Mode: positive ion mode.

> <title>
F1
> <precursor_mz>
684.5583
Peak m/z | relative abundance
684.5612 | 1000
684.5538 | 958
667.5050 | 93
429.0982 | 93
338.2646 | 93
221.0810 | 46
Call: Best ion formula, uncertain: C43H74NO5+. Eluted at 606 s.

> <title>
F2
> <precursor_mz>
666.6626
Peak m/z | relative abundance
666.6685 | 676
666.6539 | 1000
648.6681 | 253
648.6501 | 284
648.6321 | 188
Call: Likely inorganic or metal-containing ion. Confidence 0.65. Eluted at 905 s.

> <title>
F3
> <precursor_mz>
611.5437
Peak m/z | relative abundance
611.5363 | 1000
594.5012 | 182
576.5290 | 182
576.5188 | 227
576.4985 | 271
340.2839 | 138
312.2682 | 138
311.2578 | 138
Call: Likely inorganic or metal-containing ion. Confidence 0.65. Eluted at 737 s.

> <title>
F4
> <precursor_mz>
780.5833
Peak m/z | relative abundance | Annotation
780.5942 | 443 | precursor
780.5862 | 1000 | precursor
780.5744 | 729 | 
775.6361 | 108 | 
639.5674 | 108 | C43H75O3+
363.2826 | 54 | 
Call: Best ion formula, uncertain: C45H83NO7P+. Confidence 0.54. Eluted at 745 s.

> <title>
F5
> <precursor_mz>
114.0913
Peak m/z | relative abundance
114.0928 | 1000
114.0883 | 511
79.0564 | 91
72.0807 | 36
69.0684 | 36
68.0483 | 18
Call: Ion C6H12NO+, likely [M+H]+ of C6H11NO; structure open. Eluted at 45 s.

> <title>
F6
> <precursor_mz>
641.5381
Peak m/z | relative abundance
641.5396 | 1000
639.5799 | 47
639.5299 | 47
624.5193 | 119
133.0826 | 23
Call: Likely inorganic or metal-containing ion. Confidence 0.65. Eluted at 317 s.

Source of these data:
Organism: Homo sapiens
Preparation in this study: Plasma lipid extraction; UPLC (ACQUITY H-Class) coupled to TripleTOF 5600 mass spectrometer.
Material: plasma
Clinical group: healthy control
Study: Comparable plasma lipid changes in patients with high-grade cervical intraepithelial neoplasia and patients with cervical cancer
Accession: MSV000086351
